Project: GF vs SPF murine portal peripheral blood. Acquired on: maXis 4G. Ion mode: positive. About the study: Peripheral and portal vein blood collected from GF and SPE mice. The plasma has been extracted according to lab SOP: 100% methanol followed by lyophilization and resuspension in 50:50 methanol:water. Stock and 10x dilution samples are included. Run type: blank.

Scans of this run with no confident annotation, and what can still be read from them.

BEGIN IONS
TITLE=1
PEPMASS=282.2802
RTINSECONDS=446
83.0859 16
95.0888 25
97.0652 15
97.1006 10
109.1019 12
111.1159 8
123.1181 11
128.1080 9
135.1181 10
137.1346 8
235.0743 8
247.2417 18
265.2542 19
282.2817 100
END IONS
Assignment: Composition C18H36NO+; not identified further.

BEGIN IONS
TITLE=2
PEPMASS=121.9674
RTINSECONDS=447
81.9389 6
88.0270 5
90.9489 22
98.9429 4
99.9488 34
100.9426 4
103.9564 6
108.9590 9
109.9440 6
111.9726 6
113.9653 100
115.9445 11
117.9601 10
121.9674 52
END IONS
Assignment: Reads as inorganic or metal-containing ion.

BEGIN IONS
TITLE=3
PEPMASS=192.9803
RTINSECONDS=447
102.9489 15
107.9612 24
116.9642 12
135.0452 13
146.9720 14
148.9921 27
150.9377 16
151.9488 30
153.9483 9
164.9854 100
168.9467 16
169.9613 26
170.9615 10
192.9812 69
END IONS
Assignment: Reads as inorganic or metal-containing ion.

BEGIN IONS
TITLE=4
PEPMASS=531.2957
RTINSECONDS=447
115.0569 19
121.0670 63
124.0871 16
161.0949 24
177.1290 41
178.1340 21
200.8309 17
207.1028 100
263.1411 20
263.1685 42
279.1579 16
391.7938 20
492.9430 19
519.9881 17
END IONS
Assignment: Composition C30H43O8+; not identified further. Some main peaks are unassigned, so the spectrum may be mixed.

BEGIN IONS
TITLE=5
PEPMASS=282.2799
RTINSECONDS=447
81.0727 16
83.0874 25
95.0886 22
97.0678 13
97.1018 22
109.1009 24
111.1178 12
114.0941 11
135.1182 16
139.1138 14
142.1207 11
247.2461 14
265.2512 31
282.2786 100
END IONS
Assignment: Unknown.

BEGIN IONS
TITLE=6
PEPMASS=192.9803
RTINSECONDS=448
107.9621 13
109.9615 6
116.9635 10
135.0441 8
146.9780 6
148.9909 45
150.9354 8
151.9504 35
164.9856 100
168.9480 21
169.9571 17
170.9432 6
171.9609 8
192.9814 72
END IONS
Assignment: Reads as inorganic or metal-containing ion.

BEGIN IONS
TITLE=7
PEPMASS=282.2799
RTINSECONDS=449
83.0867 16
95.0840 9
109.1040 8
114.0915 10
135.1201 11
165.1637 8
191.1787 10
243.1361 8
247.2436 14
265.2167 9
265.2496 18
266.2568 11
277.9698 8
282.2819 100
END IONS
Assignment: Ion formula probably C18H36NO+.

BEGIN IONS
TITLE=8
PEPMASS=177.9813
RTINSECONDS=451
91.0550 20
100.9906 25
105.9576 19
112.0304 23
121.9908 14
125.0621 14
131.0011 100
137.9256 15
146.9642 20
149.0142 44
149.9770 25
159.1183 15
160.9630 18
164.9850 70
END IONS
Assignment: Unknown.

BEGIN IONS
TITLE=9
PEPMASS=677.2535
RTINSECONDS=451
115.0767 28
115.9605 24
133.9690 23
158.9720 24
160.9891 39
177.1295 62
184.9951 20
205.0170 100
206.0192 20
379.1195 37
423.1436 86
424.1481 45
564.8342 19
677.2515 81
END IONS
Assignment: Not annotated.

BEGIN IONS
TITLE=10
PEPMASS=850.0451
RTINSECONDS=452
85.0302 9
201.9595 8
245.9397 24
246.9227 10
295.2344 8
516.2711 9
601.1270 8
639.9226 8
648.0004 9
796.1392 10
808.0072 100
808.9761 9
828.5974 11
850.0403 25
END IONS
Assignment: Neutral losses: C3H6 to 808.0072.

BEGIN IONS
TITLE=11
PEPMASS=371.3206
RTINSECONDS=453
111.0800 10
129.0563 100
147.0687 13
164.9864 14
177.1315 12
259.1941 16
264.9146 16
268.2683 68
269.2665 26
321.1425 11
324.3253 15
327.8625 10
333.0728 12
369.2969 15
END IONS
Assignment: Unassigned.

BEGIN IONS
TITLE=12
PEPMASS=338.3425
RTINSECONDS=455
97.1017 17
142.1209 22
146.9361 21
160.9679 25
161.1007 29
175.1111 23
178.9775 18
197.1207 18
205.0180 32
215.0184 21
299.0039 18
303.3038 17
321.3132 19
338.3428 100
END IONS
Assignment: Ion formula probably C22H44NO+. This spectrum alone may not be enough to confirm it. Some main peaks are unassigned, so the spectrum may be mixed.

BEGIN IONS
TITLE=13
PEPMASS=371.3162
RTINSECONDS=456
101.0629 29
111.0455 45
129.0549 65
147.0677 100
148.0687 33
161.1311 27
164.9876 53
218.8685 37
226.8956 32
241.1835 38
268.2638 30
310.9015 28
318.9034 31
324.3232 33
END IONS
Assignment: Ion formula probably C22H43O4+. Some main peaks are unassigned, so the spectrum may be mixed.

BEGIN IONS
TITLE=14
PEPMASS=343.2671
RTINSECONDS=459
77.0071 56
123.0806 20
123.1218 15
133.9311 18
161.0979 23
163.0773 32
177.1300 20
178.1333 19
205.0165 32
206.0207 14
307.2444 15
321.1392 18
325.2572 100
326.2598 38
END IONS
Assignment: No confident match or formula.

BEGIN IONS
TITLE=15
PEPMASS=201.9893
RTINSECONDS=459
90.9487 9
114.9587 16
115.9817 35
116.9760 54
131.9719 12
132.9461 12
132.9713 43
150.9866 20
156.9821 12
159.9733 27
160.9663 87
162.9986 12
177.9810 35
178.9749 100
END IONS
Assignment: Reads as inorganic or metal-containing ion.

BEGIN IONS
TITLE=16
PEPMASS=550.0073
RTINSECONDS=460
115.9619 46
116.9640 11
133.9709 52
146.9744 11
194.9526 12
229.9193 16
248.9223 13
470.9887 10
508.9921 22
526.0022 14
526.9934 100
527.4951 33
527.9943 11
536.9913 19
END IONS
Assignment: No confident match or formula.

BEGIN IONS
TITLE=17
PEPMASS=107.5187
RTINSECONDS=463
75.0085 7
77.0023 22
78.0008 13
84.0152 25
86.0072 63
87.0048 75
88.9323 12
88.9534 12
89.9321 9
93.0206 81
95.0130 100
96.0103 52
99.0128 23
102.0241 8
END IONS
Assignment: No confident match or formula.

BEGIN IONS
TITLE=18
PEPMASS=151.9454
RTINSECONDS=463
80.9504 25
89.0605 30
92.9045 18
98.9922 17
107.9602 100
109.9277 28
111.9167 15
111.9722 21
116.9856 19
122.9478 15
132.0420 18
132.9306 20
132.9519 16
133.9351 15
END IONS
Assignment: Reads as inorganic or metal-containing ion.

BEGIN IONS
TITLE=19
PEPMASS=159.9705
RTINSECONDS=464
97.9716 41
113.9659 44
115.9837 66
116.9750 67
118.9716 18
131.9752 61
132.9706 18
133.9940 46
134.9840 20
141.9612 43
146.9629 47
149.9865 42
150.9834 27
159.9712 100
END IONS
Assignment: Reads as inorganic or metal-containing ion.

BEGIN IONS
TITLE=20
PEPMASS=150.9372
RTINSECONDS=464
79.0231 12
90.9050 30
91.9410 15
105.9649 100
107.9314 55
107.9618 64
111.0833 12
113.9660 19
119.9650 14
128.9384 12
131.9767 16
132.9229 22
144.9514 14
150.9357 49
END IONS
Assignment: Reads as inorganic or metal-containing ion.

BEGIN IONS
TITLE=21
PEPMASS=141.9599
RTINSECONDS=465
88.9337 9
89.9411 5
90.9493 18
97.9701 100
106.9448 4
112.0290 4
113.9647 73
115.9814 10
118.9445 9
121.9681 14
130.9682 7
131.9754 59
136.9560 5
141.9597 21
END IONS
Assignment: Reads as inorganic or metal-containing ion.

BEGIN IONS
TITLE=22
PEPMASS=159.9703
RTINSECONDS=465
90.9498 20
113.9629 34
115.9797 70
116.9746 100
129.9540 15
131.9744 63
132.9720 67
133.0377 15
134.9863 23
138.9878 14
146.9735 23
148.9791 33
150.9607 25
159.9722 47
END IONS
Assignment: Reads as inorganic or metal-containing ion.

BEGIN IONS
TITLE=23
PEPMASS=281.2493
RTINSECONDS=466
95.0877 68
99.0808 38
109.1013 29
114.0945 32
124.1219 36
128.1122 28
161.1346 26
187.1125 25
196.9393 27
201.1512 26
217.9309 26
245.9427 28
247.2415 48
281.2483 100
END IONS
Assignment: Ion formula probably C18H33O2+. This scan alone may not settle the call. Some main peaks are unassigned, so the spectrum may be mixed.

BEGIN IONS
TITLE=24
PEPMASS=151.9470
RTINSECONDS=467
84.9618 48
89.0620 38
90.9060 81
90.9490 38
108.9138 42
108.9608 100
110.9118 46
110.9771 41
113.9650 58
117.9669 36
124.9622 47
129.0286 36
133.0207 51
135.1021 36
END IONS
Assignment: Reads as inorganic or metal-containing ion.

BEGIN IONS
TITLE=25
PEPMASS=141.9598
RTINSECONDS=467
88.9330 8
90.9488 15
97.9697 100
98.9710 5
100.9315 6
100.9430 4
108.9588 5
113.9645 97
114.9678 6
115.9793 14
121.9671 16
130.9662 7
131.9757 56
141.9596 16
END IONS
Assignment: Reads as inorganic or metal-containing ion.

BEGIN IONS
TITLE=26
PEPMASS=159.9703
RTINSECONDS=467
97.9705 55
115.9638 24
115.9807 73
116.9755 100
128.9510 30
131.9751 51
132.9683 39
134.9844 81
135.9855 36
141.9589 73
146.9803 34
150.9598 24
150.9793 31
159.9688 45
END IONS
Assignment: Reads as inorganic or metal-containing ion.

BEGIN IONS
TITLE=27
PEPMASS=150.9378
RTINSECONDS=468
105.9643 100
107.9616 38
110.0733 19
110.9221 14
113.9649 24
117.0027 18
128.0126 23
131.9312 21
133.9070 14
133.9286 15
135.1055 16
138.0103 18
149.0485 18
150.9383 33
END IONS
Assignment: Reads as inorganic or metal-containing ion.

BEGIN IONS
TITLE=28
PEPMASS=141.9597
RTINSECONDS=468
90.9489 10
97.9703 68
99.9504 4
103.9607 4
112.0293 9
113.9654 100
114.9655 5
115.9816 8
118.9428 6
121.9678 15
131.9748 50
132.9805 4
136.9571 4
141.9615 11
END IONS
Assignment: Reads as inorganic or metal-containing ion.

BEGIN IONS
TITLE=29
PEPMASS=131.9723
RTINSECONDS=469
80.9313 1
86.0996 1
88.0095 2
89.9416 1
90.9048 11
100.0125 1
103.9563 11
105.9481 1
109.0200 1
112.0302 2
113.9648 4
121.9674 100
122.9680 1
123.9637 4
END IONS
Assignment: Reads as inorganic or metal-containing ion.
